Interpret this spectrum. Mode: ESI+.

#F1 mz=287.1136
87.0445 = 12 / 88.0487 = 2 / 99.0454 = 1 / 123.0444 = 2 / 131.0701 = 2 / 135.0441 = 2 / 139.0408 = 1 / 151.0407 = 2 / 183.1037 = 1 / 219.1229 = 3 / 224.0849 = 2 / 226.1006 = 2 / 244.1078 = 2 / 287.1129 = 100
Ion formula probably C13H19O7+. Confidence 0.68. RT 1.4 min.
Annotated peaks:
  287.1129 C13H19O7+ precursor
  135.0441 C8H7O2+ loss of C5H12O5
  131.0701 C6H11O3+ loss of C7H8O4
  123.0444 C7H7O2+ loss of C6H12O5
  87.0445 C4H7O2+

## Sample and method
Source given for the study: drinking fountain
Instrument: Q Exactive
Preparation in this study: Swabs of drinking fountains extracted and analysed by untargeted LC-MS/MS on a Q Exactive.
Setting: public drinking fountain
Material: drinking fountain swab
Title: Wide MS Course Human Habitat Group 5
